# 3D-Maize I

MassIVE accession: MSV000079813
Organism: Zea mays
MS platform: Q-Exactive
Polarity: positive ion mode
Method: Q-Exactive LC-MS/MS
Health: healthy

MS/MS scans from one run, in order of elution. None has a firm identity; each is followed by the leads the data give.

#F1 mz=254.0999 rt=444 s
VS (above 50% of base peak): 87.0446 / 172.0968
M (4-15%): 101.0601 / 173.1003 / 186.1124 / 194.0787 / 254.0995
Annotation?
Tentatively 2-[acetyl(2-acetyloxyethyl)amino]ethyl acetate, CC(=O)OCCN(CCOC(C)=O)C(C)=O (C10H17NO5, [M+Na]+). (p = 0.65).
Ranked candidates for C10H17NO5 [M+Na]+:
  2-[acetyl(2-acetyloxyethyl)amino]ethyl acetate, CC(=O)OCCN(CCOC(C)=O)C(C)=O (0.65)
  none of these (0.35)
Peak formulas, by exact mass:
  87.0446: C4H7O2+
  101.0601: C5H9O2+
  172.0968: C8H14NO3+ (C2H3NaO2 lost)
  186.1124: C9H16NO3+ (CHNaO2 lost)
  194.0787: C8H13NNaO3+ (C2H4O2 lost)
  254.0995: precursor

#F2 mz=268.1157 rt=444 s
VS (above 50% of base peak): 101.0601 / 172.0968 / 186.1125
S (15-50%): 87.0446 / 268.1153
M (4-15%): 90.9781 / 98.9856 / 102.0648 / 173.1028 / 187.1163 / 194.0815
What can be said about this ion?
Ion C11H19NNaO5+, likely [M+Na]+ of C11H19NO5; structure open. This ion alone may not settle the call. (p = 0.81).
Peak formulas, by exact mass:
  87.0446: C4H7O2+
  101.0601: C5H9O2+
  172.0968: C8H14NO3+ (C3H5NaO2 lost)
  186.1125: C9H16NO3+ (C2H3NaO2 lost)
  194.0815: C10H12NO3+ (CH7NaO2 lost)
  268.1153: precursor

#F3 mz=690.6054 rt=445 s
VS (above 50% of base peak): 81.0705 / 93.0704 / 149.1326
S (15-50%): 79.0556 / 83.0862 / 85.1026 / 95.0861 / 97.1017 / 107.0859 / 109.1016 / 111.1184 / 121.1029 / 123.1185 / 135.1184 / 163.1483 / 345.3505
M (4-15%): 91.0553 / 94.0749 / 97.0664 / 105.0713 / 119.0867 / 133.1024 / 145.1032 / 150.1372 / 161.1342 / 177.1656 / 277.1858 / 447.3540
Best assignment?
Best ion formula, uncertain: C43H80NO5+.
Peak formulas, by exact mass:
  81.0705: C6H9+
  83.0862: C6H11+
  91.0553: C7H7+
  93.0704: C7H9+
  95.0861: C7H11+
  97.1017: C7H13+
  107.0859: C8H11+
  109.1016: C8H13+
  119.0867: C9H11+
  133.1024: C10H13+
  149.1326: C11H17+
  163.1483: C12H19+

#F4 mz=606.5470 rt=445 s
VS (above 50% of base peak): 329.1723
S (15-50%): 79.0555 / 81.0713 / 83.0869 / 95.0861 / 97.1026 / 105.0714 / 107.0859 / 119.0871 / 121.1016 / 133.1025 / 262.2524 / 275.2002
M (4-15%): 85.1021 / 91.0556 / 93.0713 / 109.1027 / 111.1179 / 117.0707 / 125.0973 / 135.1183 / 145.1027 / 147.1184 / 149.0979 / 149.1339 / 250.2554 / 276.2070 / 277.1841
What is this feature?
Low-mass fragments fit 125.0973 C8H13O+, 111.1179 C8H15+, 107.0859 C8H11+, 95.0861 C7H11+, 85.1021 C6H13+. Formula: undetermined. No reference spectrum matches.

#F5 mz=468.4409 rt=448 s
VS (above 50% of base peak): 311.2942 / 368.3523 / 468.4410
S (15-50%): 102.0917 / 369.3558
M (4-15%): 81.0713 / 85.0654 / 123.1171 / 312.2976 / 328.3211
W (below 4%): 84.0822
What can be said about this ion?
Tentatively CCCCCCCCCCCCCCCCCC(=O)OCCN1C(C)(C)CC(O)CC1(C)C or a related isomer (C29H57NO3, [M+H]+). (p = 0.62).
Ranked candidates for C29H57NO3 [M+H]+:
  CCCCCCCCCCCCCCCCCC(=O)OCCN1C(C)(C)CC(O)CC1(C)C (0.62)
  none of these (0.38)
Peak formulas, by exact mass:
  85.0654: C5H9O+
  102.0917: C5H12NO+
  311.2942: C20H39O2+
  328.3211: C20H42NO2+
  368.3523: C23H46NO2+
  468.4410: precursor

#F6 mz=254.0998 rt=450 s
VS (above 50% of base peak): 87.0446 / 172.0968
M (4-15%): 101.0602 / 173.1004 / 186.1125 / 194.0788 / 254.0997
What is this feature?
Tentatively 2-[acetyl(2-acetyloxyethyl)amino]ethyl acetate, CC(=O)OCCN(CCOC(C)=O)C(C)=O (C10H17NO5, [M+Na]+). Likely class: Carboxylic acids and derivatives. (p = 0.65).
Ranked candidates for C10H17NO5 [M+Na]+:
  2-[acetyl(2-acetyloxyethyl)amino]ethyl acetate, CC(=O)OCCN(CCOC(C)=O)C(C)=O (0.65)
  none of these (0.35)
Peak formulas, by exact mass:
  87.0446: C4H7O2+
  101.0602: C5H9O2+
  172.0968: C8H14NO3+ (C2H3NaO2 lost)
  186.1125: C9H16NO3+ (CHNaO2 lost)
  194.0788: C8H13NNaO3+ (C2H4O2 lost)
  254.0997: precursor

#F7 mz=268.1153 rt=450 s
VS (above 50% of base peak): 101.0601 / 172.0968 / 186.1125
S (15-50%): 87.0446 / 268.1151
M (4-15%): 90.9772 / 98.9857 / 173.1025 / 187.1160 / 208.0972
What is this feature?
Ion C11H19NNaO5+, likely [M+Na]+ of C11H19NO5; structure open. This ion alone may not settle the call. (p = 0.82).
Peak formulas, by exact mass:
  87.0446: C4H7O2+
  101.0601: C5H9O2+
  172.0968: C8H14NO3+ (C3H5NaO2 lost)
  186.1125: C9H16NO3+ (C2H3NaO2 lost)
  208.0972: C11H14NO3+ (H5NaO2 lost)
  268.1151: precursor

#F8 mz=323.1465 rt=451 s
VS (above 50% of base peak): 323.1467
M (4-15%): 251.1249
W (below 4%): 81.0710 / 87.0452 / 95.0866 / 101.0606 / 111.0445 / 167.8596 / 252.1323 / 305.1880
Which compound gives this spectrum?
Best ion formula, uncertain: C15H24NaO6+. (p = 0.66).
Ranked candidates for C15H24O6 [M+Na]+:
  2-[2-(2-prop-2-enoyloxypropoxy)propoxy]propyl prop-2-enoate, C=CC(=O)OCC(C)OCC(C)OCC(C)OC(=O)C=C (0.13)
  C=CC(=O)OCC(O)CCCCCC(O)COC(=O)C=C (in silico) (0.04)
  none of these (0.83)
Peak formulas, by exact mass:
  81.0710: C6H9+
  87.0452: C4H7O2+
  95.0866: C7H11+
  101.0606: C5H9O2+
  111.0445: C6H7O2+
  251.1249: C12H20NaO4+ (C3H4O2 lost)
  323.1467: precursor

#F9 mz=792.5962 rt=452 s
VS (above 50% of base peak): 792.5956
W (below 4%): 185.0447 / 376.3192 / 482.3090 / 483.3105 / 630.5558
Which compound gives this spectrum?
Ion C44H83NNaO9+, likely [M+Na]+ of C44H83NO9; structure open. (p = 0.90).
Peak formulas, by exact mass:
  185.0447: C8H9O5+
  376.3192: C22H43NNaO2+
  482.3090: C24H45NNaO7+
  792.5956: precursor

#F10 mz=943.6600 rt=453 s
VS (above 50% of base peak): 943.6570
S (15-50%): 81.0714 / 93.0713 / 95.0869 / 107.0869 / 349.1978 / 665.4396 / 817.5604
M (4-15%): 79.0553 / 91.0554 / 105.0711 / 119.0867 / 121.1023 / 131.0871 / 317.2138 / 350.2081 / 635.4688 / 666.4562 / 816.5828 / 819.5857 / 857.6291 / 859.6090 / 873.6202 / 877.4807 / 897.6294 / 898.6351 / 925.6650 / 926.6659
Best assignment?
Low-mass fragments fit 119.0867 C9H11+, 105.0711 C8H9+, 79.0553 C6H7+. Formula: undetermined. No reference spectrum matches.

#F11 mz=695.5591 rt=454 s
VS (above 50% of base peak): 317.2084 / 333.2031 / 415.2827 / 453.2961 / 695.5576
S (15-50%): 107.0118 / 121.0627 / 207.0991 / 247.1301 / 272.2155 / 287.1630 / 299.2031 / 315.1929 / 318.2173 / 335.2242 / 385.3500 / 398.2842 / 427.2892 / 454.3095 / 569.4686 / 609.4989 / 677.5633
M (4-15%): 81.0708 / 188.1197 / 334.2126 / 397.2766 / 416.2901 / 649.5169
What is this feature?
Best ion formula, uncertain: C43H76NaO5+.
Peak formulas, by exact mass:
  81.0708: C6H9+
  121.0627: C6H10NaO+
  188.1197: C13H16O+•
  207.0991: C10H16NaO3+
  247.1301: C13H20NaO3+
  272.2155: C19H28O+•
  287.1630: C16H24NaO3+
  299.2031: C20H27O2+
  315.1929: C18H28NaO3+
  317.2084: C18H30NaO3+
  333.2031: C18H30NaO4+
  335.2242: C20H31O4+
  415.2827: C24H40NaO4+
  649.5169: C41H70NaO4+ (C2H6O lost)
  695.5576: precursor

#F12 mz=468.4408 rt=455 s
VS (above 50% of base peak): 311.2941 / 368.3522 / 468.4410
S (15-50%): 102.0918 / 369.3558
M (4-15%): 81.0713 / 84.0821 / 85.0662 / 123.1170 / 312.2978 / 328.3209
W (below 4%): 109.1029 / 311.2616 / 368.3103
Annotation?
Candidate ion formulas, none certain: C29H58NO3+ 0.76. The first would be C29H57NO3 as [M+H]+. Under C29H58NO3+: fragments: 368.3522 C23H46NO2+, 328.3209 C20H42NO2+, 311.2941 C20H39O2+, 102.0918 C5H12NO+. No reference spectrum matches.

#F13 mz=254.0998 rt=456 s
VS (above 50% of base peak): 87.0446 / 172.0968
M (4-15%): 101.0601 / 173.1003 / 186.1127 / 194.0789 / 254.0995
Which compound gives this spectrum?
Tentatively 2-[acetyl(2-acetyloxyethyl)amino]ethyl acetate, CC(=O)OCCN(CCOC(C)=O)C(C)=O (C10H17NO5, [M+Na]+). (p = 0.65).
Ranked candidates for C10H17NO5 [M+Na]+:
  2-[acetyl(2-acetyloxyethyl)amino]ethyl acetate, CC(=O)OCCN(CCOC(C)=O)C(C)=O (0.65)
  none of these (0.35)
Peak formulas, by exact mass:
  87.0446: C4H7O2+
  101.0601: C5H9O2+
  172.0968: C8H14NO3+ (C2H3NaO2 lost)
  186.1127: C9H16NO3+ (CHNaO2 lost)
  194.0789: C8H13NNaO3+ (C2H4O2 lost)
  254.0995: precursor

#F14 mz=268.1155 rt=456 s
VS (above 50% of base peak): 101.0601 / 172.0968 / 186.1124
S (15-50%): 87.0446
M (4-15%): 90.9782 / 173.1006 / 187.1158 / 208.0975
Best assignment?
Ion C11H19NNaO5+, likely [M+Na]+ of C11H19NO5; structure open. This ion alone may not settle the call. (p = 0.82).
Peak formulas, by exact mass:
  87.0446: C4H7O2+
  101.0601: C5H9O2+
  172.0968: C8H14NO3+ (C3H5NaO2 lost)
  186.1124: C9H16NO3+ (C2H3NaO2 lost)
  208.0975: C11H14NO3+ (H5NaO2 lost)

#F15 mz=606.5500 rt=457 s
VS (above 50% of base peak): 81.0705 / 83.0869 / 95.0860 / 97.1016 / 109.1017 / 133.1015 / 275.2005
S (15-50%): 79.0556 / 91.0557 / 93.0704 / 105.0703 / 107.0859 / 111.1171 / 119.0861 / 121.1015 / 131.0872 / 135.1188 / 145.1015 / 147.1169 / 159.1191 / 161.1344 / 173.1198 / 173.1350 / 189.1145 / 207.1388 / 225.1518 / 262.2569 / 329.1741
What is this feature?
Low-mass fragments fit 147.1169 C11H15+, 145.1015 C11H13+, 133.1015 C10H13+, 119.0861 C9H11+, 111.1171 C8H15+, 109.1017 C8H13+, 107.0859 C8H11+, 105.0703 C8H9+, 97.1016 C7H13+, 95.0860 C7H11+, 93.0704 C7H9+, 81.0705 C6H9+. Formula: undetermined. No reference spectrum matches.

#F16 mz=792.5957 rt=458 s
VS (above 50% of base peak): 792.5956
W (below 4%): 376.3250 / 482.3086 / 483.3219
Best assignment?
Likely the lipid HexCer 38:2;O3 (C44H83NO9, [M+Na]+). This scan alone may not settle the call. (p = 0.73).
Peak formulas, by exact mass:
  482.3086: C24H45NNaO7+
  483.3219: C26H45NO7+•
  792.5956: precursor

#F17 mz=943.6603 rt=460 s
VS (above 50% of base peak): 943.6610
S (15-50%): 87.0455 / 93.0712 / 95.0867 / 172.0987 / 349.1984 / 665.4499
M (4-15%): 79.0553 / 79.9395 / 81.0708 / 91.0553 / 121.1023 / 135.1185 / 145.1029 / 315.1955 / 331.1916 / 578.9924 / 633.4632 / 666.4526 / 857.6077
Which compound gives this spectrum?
Low-mass fragments fit 91.0553 C7H7+, 81.0708 C6H9+, 79.0553 C6H7+. Formula: undetermined. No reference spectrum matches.

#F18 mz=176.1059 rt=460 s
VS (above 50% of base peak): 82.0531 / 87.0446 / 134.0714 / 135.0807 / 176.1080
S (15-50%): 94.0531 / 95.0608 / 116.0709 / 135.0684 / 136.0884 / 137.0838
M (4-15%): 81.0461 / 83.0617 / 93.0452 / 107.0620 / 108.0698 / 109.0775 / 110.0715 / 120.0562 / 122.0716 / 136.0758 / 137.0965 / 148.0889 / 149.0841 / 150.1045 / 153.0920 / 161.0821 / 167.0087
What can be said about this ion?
Best ion formula, uncertain: C11H14NO+.

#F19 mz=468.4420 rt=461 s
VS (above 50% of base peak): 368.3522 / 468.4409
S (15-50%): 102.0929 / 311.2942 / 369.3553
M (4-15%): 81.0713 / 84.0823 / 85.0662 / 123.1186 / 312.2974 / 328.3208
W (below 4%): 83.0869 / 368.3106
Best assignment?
Best ion formula, uncertain: C29H58NO3+. The call may need more than this one scan. (p = 0.67).
Peak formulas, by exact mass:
  311.2942: C20H39O2+
  328.3208: C20H42NO2+
  368.3522: C23H46NO2+
  468.4409: precursor
